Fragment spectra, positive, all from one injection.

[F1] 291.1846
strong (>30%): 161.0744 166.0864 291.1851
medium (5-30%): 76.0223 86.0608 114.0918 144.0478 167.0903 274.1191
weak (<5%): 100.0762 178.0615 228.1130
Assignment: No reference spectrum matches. No formula scored well. Low-mass fragments fit 114.0918 C6H12NO+, 86.0608 C4H8NO+. tR 3.0 min.

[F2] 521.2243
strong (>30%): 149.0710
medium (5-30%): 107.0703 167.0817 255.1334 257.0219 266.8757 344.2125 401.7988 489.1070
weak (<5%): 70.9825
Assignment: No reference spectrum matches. No formula scored well. Low-mass fragments fit 167.0817 C8H11N2O2+, 107.0703 C4H11O3+. tR 3.4 min.

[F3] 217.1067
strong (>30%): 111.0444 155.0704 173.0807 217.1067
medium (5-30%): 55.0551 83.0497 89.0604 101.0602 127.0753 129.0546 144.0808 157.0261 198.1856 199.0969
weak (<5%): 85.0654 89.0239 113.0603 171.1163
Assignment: Tentatively Lactone G (AA-DEG), O=C1CCCCC(=O)OCCOCCO1 (C10H16O5, [M+H]+). tR 3.5 min.
Candidates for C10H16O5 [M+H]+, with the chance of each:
Lactone G (AA-DEG), O=C1CCCCC(=O)OCCOCCO1, p=61%
not listed, p=39%
Peaks:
55.0551 C4H7+
83.0497 C5H7O+
85.0654 C5H9O+
89.0604 C4H9O2+
101.0602 C5H9O2+
111.0444 C6H7O2+
127.0753 C7H11O2+ (loss of C3H6O3)
129.0546 C6H9O3+ (loss of C4H8O2)
155.0704 C8H11O3+ (loss of C2H6O2)
173.0807 C8H13O4+ (loss of C2H4O)
199.0969 C10H15O4+ (loss of H2O)
217.1067 precursor

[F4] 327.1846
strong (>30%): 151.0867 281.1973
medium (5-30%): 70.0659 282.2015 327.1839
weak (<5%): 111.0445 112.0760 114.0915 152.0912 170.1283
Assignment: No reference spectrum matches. Tentative formulas, best first: C15H27N4O2S+, score 0.47. Low-mass fragments fit 151.0867 C8H11N2O+. tR 0.5 min.

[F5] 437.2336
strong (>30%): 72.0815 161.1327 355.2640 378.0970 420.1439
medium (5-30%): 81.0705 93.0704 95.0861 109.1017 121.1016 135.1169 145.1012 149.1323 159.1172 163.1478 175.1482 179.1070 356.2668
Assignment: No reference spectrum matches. No formula scored well. Low-mass fragments fit 161.1327 C12H17+, 159.1172 C12H15+, 149.1323 C11H17+, 145.1012 C11H13+, 135.1169 C10H15+, 121.1016 C9H13+, 109.1017 C8H13+, 95.0861 C7H11+, 93.0704 C7H9+, 81.0705 C6H9+. tR 3.4 min.

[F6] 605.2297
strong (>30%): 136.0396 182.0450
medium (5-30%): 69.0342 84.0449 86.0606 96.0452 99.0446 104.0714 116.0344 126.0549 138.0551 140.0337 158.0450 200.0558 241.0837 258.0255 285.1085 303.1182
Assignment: Ion formula probably C24H37N4O14+. Another ion of the same compound would help confirm this. tR 0.5 min.
Peaks:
69.0342 C4H5O+
84.0449 C4H6NO+
86.0606 C4H8NO+
96.0452 C5H6NO+
99.0446 C5H7O2+
104.0714 C4H10NO2+
116.0344 C4H6NO3+
126.0549 C6H8NO2+
136.0396 C7H6NO2+
138.0551 C7H8NO2+
140.0337 C6H6NO3+
158.0450 C6H8NO4+
182.0450 C8H8NO4+
200.0558 C8H10NO5+
258.0255 C9H8NO8+
285.1085 C12H17N2O6+

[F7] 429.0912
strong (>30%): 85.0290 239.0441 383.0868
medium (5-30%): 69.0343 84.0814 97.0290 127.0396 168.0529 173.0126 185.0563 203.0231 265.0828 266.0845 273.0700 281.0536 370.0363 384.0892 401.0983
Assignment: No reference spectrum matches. No formula scored well. Neutral losses: CH2O2 to 383.0868. Low-mass fragments fit 127.0396 C6H7O3+, 97.0290 C5H5O2+, 85.0290 C4H5O2+, 84.0814 C5H10N+. tR 0.3 min.

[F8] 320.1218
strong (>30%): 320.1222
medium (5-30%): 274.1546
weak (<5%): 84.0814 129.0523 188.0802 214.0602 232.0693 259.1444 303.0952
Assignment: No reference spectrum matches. No formula scored well. Neutral losses: NH3 to 303.0952, C5H8O4 to 188.0802. Low-mass fragments fit 84.0814 C5H10N+. tR 2.4 min.

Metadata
Organism or sample type: Rattus norvegicus
Acquired on: Q Exactive
Strain: Sprague Dawley
Sleep: ad libitum
Time: time point 3
Method: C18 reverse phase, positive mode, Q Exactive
Material: feces
Latitude and longitude as deposited: 42.06 N, 87.67 W
Treatment: prebiotic diet (GOS and polydextrose)
Extract: methanol-water methanol-water (1:1)
Project: ONR Primary - Stool and Plasma
Keywords: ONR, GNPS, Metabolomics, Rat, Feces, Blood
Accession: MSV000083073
